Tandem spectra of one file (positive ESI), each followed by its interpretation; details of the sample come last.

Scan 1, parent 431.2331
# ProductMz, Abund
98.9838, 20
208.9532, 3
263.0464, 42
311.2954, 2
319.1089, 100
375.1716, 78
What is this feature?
Losses from the precursor: C4H8 to 375.1716. Formula candidates: C25H36O4P+ 0.34. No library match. Retention 745 s.

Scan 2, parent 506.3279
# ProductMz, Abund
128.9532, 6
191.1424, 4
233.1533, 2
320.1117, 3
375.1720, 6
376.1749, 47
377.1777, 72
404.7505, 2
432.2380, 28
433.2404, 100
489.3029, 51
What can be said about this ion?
Losses from the precursor: NH3 to 489.3029. Formula candidates: C23H49NNaO9+ 0.13. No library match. Retention 761 s.

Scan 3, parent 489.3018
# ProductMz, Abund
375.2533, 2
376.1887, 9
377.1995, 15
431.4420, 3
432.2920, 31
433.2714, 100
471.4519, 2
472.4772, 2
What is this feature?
Best ion formula, uncertain: C29H44O4P+. What was isolated is the M+2 isotope of that ion. Retention 764 s.

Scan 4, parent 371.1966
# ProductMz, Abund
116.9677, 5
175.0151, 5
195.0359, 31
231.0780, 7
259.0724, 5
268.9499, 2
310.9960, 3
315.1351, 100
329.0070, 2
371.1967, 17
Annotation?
Losses from the precursor: C4H8 to 315.1351. Formula candidates: C19H32O5P+ 0.38. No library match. Retention 764 s.

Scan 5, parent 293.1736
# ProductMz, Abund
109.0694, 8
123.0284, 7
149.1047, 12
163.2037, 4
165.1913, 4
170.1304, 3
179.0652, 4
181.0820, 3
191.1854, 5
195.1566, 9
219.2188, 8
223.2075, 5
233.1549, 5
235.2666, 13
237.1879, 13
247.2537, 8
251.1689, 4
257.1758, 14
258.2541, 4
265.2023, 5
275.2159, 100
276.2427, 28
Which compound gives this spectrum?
Best ion formula, uncertain: C17H25O4+. A better scan would help confirm this. Some main peaks are unassigned, so the spectrum may be mixed. Retention 772 s.

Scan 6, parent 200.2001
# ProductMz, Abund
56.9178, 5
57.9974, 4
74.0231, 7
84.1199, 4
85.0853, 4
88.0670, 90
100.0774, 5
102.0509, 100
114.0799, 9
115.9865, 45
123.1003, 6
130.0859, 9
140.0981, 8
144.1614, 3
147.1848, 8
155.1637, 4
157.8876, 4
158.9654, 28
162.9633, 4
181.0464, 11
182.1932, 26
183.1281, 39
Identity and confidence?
Best ion formula, uncertain: C12H26NO+. Some main peaks are unassigned, so the spectrum may be mixed. Retention 776 s.

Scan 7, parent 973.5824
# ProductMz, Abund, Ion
263.0473, 5, C13H12O4P+
319.2018, 11, C16H32O4P+
375.1906, 58, 
431.2720, 41, 
487.3527, 100, C27H52O5P+
What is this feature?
Ion C58H87O8P2+, likely [2M+H]+ of C29H43O4P; structure open. Another ion of the same compound would help confirm this. (p = 0.77). Retention 780 s.

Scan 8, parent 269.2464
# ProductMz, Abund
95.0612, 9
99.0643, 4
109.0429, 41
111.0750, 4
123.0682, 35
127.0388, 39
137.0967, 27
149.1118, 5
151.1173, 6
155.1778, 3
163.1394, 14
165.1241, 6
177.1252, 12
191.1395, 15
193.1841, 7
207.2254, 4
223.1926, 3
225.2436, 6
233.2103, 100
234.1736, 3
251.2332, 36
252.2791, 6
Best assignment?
Composition C17H33O2+; not identified further. A better scan would help confirm this. Some main peaks are unassigned, so the spectrum may be mixed. Retention 788 s.

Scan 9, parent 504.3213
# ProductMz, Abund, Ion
319.1089, 7, C17H20O4P+
375.1719, 100, C21H28O4P+
431.2340, 68, C25H36O4P+
487.2969, 19, C29H44O4P+
Best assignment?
Best ion formula, uncertain: C29H47NO4P+. (p = 0.59). Retention 790 s.
Possible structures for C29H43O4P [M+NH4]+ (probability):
CC(C)(C)c1cc2c(c(C(C)(C)C)c1)OP(=O)(O)Oc1c(cc(C(C)(C)C)cc1C(C)(C)C)C2 47%
not listed 53%

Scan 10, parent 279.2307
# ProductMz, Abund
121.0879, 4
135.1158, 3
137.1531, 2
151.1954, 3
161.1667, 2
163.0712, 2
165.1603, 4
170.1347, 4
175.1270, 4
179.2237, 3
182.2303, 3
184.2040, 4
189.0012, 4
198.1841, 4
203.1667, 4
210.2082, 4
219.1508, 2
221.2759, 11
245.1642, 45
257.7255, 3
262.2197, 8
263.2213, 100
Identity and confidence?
Best ion formula, uncertain: C18H31O2+. A better scan would help confirm this. Some main peaks are unassigned, so the spectrum may be mixed. Retention 791 s.

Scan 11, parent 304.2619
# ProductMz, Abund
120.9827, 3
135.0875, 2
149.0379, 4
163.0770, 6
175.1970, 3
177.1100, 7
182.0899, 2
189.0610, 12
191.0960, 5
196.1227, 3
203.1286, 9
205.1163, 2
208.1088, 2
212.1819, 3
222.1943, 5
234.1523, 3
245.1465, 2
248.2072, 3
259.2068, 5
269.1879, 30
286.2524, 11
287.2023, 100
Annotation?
Best ion formula, uncertain: C20H34NO+. Some main peaks are unassigned, so the spectrum may be mixed. Retention 794 s.

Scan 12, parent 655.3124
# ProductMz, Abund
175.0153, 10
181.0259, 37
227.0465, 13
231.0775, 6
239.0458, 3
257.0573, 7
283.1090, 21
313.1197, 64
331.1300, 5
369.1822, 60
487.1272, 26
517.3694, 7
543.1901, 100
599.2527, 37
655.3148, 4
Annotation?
Losses from the precursor: C4H8 to 599.2527. Formula candidates: C40H44N2NaO5+ 0.31. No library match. Retention 794 s.

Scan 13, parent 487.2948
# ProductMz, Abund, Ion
319.1091, 19, C17H20O4P+
375.1718, 100, C21H28O4P+
431.2339, 15, C25H36O4P+
What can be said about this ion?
[M+H]+ of C29H43O4P; best candidate, uncertain: CC(C)(C)c1cc2c(c(C(C)(C)C)c1)OP(=O)(O)Oc1c(cc(C(C)(C)C)cc1C(C)(C)C)C2. Likely class: Organic phosphoric acids and derivatives. (p = 0.54). Retention 797 s.
Possible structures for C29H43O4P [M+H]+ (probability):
CC(C)(C)c1cc2c(c(C(C)(C)C)c1)OP(=O)(O)Oc1c(cc(C(C)(C)C)cc1C(C)(C)C)C2 54%
CC(C)(C)c1ccc2c(C(C)(C)C)c1Cc1c(C(C)(C)C)ccc(c1C(C)(C)C)OP(=O)(O)O2 4%
COP1(=O)Oc2c(cc(C(C)(C)C)cc2C(C)(C)C)-c2cc(C(C)(C)C)cc(C(C)(C)C)c2O1 4%
CC(C)(C)c1cc2c(c(C(C)(C)C)c1)Cc1c(cc(C(C)(C)C)cc1C(C)(C)C)OP(=O)(O)O2 4%
not listed 34%

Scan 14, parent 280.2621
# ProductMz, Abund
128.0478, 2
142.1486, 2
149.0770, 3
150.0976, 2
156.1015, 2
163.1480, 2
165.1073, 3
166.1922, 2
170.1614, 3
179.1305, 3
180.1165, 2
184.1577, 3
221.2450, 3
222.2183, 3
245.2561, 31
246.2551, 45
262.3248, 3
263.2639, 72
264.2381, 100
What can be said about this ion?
Composition C18H34NO+; not identified further. A better scan would help confirm this. Some main peaks are unassigned, so the spectrum may be mixed. Retention 800 s.

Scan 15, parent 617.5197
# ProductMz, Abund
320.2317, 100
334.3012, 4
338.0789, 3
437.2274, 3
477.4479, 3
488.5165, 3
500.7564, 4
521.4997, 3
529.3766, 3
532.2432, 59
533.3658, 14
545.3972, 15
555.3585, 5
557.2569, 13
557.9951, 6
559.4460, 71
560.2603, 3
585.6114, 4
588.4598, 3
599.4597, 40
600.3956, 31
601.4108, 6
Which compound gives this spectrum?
Best ion formula, uncertain: C36H70N2NaO4+. Another ion of the same compound would help confirm this. Retention 809 s.

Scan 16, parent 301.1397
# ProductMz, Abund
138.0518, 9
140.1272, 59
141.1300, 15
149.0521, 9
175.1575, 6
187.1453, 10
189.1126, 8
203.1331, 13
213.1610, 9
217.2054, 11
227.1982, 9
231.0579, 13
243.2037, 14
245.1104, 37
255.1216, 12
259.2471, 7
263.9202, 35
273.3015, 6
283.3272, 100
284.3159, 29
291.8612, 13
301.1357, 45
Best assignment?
Best ion formula, uncertain: C16H22NaO4+. Some main peaks are unassigned, so the spectrum may be mixed. Retention 813 s.

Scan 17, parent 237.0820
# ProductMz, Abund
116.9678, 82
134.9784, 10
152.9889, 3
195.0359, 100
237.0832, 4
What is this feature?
Likely calcium adduct ion: CaC8H21O3S+. (p = 0.93). Retention 815 s.

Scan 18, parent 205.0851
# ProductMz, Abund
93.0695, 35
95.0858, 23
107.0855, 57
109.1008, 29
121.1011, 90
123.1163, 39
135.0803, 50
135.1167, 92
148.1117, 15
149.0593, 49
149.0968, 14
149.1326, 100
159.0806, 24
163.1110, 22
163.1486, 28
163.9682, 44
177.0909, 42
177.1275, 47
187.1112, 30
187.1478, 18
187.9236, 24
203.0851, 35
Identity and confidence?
Best ion formula, uncertain: C12H13O3+. Retention 816 s.

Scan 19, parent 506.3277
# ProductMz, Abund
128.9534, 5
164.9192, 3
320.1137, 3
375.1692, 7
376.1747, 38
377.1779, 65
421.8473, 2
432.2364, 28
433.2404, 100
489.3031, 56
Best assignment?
Losses from the precursor: NH3 to 489.3031. Formula candidates: C29H48NO4S+ 0.48; C23H49NNaO9+ 0.10; C32H45ClN3+ 0.10. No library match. Retention 819 s.

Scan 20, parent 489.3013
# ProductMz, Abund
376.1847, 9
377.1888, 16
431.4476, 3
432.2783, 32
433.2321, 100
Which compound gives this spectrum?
Best ion formula, uncertain: C29H44O4P+. What was isolated is the M+2 isotope of that ion. Retention 822 s.

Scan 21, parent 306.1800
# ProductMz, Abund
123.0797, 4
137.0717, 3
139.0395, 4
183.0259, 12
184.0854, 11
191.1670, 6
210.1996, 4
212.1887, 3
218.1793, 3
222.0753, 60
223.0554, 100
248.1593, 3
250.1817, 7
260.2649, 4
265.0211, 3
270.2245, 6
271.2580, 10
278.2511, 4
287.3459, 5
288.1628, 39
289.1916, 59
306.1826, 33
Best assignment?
Best ion formula, uncertain: C16H24N3O3+. A better scan would help confirm this. Some main peaks are unassigned, so the spectrum may be mixed. Retention 825 s.

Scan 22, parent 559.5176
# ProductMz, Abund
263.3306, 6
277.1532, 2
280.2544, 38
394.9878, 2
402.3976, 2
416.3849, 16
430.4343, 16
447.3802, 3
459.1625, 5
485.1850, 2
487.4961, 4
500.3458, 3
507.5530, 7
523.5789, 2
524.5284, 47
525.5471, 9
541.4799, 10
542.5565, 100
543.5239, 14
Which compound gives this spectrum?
Best ion formula, uncertain: C36H67N2O2+. A better scan would help confirm this. Some main peaks are unassigned, so the spectrum may be mixed. Retention 831 s.

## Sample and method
Organism or sample type: Homo sapiens
MS platform: LTQ Orbitrap Velos
Study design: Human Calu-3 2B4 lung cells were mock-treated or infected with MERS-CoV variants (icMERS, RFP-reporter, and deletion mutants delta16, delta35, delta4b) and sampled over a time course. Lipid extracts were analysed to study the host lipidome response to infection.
Time: 12 hours
Method: lipidomics, positive mode
Material: Calu-3 2B4 cells
Treatment: MERS-CoV delta16 mutant infection
Project: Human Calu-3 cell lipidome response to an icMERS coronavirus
